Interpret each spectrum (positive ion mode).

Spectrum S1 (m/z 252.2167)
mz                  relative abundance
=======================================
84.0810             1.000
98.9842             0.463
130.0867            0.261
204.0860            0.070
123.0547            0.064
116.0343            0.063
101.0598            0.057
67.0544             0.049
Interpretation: No annotation. Retention time: 1025 s.

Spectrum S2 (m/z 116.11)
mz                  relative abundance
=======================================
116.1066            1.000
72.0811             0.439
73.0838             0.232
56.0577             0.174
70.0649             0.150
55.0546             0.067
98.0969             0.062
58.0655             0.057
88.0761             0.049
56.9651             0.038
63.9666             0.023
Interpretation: No annotation. Retention time: 1029 s.

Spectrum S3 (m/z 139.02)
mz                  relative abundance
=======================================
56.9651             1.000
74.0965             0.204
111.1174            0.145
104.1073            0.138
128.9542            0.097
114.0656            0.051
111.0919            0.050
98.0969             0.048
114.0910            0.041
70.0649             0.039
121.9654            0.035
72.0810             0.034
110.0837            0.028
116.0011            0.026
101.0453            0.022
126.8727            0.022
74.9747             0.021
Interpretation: Not annotated. Retention time: 1031 s.

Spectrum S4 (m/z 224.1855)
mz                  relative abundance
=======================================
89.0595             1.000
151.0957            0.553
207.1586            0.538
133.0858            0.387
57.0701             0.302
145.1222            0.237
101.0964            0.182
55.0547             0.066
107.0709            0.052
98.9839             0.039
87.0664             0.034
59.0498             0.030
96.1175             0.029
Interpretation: Unknown. Retention time: 1032 s.

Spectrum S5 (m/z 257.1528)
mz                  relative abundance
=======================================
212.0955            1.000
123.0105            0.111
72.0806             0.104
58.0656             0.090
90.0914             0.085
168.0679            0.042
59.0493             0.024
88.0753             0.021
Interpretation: Small ions: 90.0914 C4H12NO+, 72.0806 C4H10N+, 58.0656 C3H8N+. Retention time: 1019 s.

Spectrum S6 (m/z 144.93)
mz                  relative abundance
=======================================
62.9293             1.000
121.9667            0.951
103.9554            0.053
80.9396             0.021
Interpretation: Reads as inorganic or metal-containing ion. Estimated probability 0.80. Retention time: 1025 s.

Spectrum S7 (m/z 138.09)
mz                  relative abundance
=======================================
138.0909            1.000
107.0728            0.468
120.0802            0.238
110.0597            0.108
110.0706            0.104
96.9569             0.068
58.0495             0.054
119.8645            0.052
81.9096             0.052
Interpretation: Small ions: 110.0597 C6H8NO+. Retention time: 1023 s.

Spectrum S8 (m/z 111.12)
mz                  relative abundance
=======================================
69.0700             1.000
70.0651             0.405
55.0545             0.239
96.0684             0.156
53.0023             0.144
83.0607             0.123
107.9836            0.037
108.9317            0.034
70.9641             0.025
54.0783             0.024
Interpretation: Unassigned. Retention time: 1014 s.

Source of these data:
Organism or sample type: Homo sapiens
MS platform: Q Exactive
Study design: Spot urine samples from patients in a resistant hypertension study were profiled by LC-MS/MS to validate screening for antihypertensive drugs and to annotate endogenous molecular families. The samples are observational with no intervention group; a pooled sample is also included.
This injection: smoking: ExSmoker; material: urine; clinical group: resistant hypertension patients; extract: chloroform/methanol/water (1:3:1); method: pHILIC, Q Exactive, positive mode MS/MS
Study: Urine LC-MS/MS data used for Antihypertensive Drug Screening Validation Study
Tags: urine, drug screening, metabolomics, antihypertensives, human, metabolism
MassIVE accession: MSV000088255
